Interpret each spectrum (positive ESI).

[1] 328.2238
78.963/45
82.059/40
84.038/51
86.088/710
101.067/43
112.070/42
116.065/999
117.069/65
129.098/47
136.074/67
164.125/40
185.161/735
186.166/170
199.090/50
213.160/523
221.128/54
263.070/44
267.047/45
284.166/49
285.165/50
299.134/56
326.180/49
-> The ion is C16H30N3O4+. This scan alone may not settle the call. Some main peaks are unassigned, so the spectrum may be mixed. Elutes at 1.8 min.

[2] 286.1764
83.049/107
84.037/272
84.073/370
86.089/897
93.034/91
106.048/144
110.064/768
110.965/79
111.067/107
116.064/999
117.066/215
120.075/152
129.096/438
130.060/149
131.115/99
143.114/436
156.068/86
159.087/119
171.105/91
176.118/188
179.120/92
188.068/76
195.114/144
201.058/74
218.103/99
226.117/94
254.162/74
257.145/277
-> Best ion formula, uncertain: C13H24N3O4+. This scan alone may not settle the call. Some main peaks are unassigned, so the spectrum may be mixed. Elutes at 1.8 min.

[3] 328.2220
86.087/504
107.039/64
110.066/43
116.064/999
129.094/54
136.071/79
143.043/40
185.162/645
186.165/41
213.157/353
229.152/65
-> The ion is C16H30N3O4+. This scan alone may not settle the call. Some main peaks are unassigned, so the spectrum may be mixed. Elutes at 1.9 min.

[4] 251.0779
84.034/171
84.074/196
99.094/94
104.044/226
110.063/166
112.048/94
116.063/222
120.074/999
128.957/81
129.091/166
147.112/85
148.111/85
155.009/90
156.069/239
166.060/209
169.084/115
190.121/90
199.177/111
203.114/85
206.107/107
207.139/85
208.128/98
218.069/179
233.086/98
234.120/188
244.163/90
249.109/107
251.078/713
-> Small ions: 147.112 C6H15N2O2+. Elutes at 1.9 min.

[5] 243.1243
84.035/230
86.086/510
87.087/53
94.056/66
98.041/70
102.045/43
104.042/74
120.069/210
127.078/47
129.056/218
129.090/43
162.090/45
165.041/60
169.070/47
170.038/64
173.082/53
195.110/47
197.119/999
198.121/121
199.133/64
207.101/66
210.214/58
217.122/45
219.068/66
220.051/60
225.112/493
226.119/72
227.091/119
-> Mass differences fit H2O to 225.112, CH2O2 to 197.119. Elutes at 1.9 min.

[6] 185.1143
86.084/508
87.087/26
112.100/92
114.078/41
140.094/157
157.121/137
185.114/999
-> Mass differences fit CH3NO to 140.094. Elutes at 1.9 min.

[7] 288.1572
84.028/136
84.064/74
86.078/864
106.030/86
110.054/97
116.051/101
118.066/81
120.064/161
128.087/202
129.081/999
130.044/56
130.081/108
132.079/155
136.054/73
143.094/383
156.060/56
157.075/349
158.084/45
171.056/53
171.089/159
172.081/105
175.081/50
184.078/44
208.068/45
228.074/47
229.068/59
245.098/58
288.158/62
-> Small ions: 120.064 C4H10NO3+, 118.066 C8H8N+. Elutes at 2.0 min.

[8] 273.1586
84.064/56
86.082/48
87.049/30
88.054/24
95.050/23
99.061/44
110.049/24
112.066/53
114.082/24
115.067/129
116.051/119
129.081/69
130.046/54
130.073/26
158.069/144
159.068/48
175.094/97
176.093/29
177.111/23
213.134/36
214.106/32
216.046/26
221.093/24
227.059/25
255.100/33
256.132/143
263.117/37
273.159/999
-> Mass differences fit NH3 to 256.132. Small ions: 95.050 C6H7O+. Elutes at 2.0 min.

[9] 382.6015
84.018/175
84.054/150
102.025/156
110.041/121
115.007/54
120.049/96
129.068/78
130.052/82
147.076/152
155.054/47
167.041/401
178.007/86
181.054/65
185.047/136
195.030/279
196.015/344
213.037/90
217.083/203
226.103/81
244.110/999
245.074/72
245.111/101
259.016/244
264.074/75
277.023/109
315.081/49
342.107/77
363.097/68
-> Small ions: 147.076 C5H11N2O3+, 84.054 C3H6N3+. Elutes at 2.2 min.

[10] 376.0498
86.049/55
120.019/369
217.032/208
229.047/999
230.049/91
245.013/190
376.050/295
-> Tentative formulas, best first: C17H12ClFN3O4+ 0.09. Elutes at 2.6 min.

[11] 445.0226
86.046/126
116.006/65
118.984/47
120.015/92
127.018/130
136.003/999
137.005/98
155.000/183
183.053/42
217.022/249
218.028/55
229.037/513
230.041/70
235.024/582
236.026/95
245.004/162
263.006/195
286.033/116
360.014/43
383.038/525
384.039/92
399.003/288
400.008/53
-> Unassigned. Elutes at 2.8 min.

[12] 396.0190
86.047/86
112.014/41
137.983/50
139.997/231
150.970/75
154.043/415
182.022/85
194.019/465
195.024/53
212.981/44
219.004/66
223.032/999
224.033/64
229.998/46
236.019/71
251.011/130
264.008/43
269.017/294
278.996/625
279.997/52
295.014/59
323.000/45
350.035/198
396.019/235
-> Unassigned. Elutes at 3.0 min.

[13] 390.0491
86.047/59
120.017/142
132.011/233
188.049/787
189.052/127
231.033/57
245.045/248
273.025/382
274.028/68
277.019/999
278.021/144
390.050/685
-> Unknown. Elutes at 3.1 min.

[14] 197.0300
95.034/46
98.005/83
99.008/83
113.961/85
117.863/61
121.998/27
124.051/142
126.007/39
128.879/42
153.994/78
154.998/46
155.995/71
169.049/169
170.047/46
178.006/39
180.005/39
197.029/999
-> Mass differences fit C2H5NO2 to 121.998. Elutes at 3.1 min.

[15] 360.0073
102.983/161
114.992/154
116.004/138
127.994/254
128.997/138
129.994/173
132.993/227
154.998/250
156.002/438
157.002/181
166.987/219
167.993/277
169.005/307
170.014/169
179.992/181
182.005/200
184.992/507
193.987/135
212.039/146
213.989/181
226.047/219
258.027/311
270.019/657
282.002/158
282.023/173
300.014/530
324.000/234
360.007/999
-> No annotation. Elutes at 3.2 min.

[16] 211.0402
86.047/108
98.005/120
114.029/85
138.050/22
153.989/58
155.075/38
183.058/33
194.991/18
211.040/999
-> Unassigned. Elutes at 3.2 min.

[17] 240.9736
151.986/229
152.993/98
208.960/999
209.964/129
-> Tentative formulas, best first: C8H5N2O3S2+ 0.12. Elutes at 3.6 min.

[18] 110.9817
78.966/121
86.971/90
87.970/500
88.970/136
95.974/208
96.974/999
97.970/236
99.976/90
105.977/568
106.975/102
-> Reads as inorganic or metal-containing ion. Estimated probability 0.80. Elutes at 5.8 min.

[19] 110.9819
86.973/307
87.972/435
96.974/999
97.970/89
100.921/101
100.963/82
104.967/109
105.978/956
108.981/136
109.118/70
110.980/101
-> Reads as inorganic or metal-containing ion. Estimated probability 0.80. Elutes at 5.8 min.

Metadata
Source given for the study: Homo sapiens
MS platform: maXis
Preparation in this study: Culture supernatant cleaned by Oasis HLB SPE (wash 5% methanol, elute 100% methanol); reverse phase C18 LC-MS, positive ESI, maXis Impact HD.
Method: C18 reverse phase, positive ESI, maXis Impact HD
Strain: Actinomyces cardiffensis F0333
Material: culture supernatant
Extract: SPE, 100% methanol elution
Medium: tryptic soy broth
Setting: aerobic
Project: HMP cultures full set
